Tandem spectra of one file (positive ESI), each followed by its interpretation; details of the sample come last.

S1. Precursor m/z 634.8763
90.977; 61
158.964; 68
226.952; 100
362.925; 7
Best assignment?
Reads as inorganic or metal-containing ion. tR 13.9 min.

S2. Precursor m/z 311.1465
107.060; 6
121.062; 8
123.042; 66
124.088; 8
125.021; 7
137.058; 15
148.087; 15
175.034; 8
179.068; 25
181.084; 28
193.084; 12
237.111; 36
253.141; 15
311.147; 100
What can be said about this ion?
Ion C14H24NaO6+, likely [M+Na]+ of C14H24O6; structure open. tR 13.9 min.
Peak assignments: 121.062 = C6H10NaO+ (C8H14O5 lost); 123.042 = C5H8NaO2+ (C9H16O4 lost); 125.021 = C4H6NaO3+ (C10H18O3 lost); 137.058 = C6H10NaO2+ (C8H14O4 lost); 179.068 = C8H12NaO3+ (C6H12O3 lost); 181.084 = C8H14NaO3+ (C6H10O3 lost); 193.084 = C9H14NaO3+ (C5H10O3 lost); 237.111 = C11H18NaO4+ (C3H6O2 lost); 253.141 = C12H22NaO4+ (C2H2O2 lost); 311.147 = precursor

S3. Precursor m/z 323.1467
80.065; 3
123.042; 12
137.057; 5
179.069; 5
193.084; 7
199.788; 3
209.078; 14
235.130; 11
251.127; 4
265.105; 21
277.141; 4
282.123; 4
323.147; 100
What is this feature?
Ion C15H24NaO6+, likely [M+Na]+ of C15H24O6; structure open. tR 13.9 min.
Peak assignments: 123.042 = C5H8NaO2+; 137.057 = C6H10NaO2+ (C9H14O4 lost); 179.069 = C8H12NaO3+ (C7H12O3 lost); 193.084 = C9H14NaO3+ (C6H10O3 lost); 209.078 = C9H14NaO4+ (C6H10O2 lost); 235.130 = C12H20NaO3+ (C3H4O3 lost); 265.105 = C12H18NaO5+ (C3H6O lost); 277.141 = C14H22NaO4+ (CH2O2 lost); 323.147 = precursor

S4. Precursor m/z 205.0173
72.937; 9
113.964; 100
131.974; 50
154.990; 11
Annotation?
Reads as inorganic or metal-containing ion. tR 14.0 min.

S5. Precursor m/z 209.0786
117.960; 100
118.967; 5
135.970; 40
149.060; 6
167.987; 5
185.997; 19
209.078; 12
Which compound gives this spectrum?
Composition C9H14NaO4+; not identified further. Possibly formed in the source. Some main peaks are unassigned, so the spectrum may be mixed. tR 14.0 min.

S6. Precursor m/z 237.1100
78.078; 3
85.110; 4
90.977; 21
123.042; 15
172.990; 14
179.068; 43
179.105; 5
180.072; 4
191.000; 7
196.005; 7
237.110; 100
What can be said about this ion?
Ion C11H18NaO4+, likely [M+Na]+ of C11H18O4; structure open. tR 14.0 min.
Peak assignments: 123.042 = C5H8NaO2+ (C6H10O2 lost); 179.068 = C8H12NaO3+ (C3H6O lost); 179.105 = C9H16NaO2+ (C2H2O2 lost); 237.110 = precursor

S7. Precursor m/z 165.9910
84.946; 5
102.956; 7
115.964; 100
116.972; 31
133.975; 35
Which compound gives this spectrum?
Reads as inorganic or metal-containing ion. tR 14.1 min.

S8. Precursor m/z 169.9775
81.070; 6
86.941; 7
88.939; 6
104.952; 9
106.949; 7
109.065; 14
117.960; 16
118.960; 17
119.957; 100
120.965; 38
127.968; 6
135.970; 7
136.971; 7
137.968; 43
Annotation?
Reads as inorganic or metal-containing ion. tR 14.1 min.

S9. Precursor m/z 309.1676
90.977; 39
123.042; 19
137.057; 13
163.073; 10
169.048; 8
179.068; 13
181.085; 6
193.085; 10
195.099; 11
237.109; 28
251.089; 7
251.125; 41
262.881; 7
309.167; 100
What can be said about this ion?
Tentative composition C15H26NaO5+. tR 14.1 min.
Peak assignments: 123.042 = C5H8NaO2+ (C10H18O3 lost); 137.057 = C6H10NaO2+ (C9H16O3 lost); 163.073 = C8H12NaO2+ (C7H14O3 lost); 169.048 = C6H10NaO4+ (C9H16O lost); 179.068 = C8H12NaO3+ (C7H14O2 lost); 181.085 = C8H14NaO3+ (C7H12O2 lost); 193.085 = C9H14NaO3+ (C6H12O2 lost); 195.099 = C9H16NaO3+ (C6H10O2 lost); 237.109 = C11H18NaO4+ (C4H8O lost); 251.089 = C11H16NaO5+ (C4H10 lost); 251.125 = C12H20NaO4+ (C3H6O lost); 309.167 = precursor

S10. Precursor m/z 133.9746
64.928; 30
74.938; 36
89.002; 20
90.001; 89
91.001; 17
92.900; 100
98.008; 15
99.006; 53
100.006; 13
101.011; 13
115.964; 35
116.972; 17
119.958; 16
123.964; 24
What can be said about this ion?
Reads as inorganic or metal-containing ion. tR 14.1 min.

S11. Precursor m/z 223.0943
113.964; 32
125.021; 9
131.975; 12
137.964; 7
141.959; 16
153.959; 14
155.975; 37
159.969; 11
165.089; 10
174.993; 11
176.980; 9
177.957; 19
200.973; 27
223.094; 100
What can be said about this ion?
Reads as inorganic or metal-containing ion. tR 14.2 min.

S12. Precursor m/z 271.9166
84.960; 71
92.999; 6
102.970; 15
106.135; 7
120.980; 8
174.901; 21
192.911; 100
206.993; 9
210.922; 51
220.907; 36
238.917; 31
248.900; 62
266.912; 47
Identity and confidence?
Reads as inorganic or metal-containing ion. tR 14.3 min.

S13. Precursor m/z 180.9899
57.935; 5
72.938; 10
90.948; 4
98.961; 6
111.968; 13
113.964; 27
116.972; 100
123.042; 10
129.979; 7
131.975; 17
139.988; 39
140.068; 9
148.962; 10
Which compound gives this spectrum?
Reads as inorganic or metal-containing ion. tR 14.3 min.

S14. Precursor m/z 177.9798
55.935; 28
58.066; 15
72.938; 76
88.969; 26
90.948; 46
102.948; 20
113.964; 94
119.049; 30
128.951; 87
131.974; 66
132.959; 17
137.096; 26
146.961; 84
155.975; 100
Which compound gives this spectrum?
Reads as inorganic or metal-containing ion. tR 14.3 min.

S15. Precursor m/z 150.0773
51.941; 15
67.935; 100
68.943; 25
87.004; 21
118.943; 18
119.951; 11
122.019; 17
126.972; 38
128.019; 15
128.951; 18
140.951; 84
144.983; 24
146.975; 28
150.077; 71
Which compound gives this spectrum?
Reads as inorganic or metal-containing ion. tR 14.3 min.

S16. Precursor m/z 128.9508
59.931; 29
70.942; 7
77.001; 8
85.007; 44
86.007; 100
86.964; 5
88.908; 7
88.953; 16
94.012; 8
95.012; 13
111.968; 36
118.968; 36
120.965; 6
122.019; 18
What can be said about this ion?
Reads as inorganic or metal-containing ion. This scan alone may not settle the call. tR 14.3 min.

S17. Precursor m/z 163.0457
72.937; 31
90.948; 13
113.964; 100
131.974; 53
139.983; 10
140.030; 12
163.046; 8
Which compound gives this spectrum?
Reads as inorganic or metal-containing ion. tR 14.5 min.

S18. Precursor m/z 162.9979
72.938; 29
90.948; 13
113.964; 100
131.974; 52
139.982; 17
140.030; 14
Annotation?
Reads as inorganic or metal-containing ion. tR 14.5 min.

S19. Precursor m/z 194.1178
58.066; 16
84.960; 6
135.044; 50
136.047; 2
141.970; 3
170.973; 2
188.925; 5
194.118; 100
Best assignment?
Tentatively (4-carboxyphenyl)methyl-trimethylazanium, C[N+](C)(C)Cc1ccc(C(=O)O)cc1 (C11H16NO2, [M]+). tR 14.8 min.
Peak assignments: 58.066 = C3H8N+ (C8H8O2 lost); 135.044 = C8H7O2+ (C3H9N lost); 194.118 = precursor
Structure candidates for C11H16NO2 [M]+, most likely first: 0.56 (4-carboxyphenyl)methyl-trimethylazanium, C[N+](C)(C)Cc1ccc(C(=O)O)cc1; 0.06 (3-carboxyphenyl)methyl-trimethylazanium, C[N+](C)(C)Cc1cccc(C(=O)O)c1; 0.38 other

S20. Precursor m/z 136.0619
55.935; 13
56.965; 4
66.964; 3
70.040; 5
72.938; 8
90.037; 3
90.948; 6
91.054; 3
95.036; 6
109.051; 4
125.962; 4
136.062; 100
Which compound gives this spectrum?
Tentative composition C5H6N5+. tR 15.0 min.

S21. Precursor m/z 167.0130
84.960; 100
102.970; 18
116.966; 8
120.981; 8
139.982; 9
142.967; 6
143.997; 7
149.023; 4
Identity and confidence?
Reads as inorganic or metal-containing ion. tR 15.7 min.

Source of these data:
Instrument: Q Exactive
This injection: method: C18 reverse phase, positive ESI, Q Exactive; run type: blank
Project: SD Zoo - Rhino fecal samples 2019
Tags: Rhino, fecal
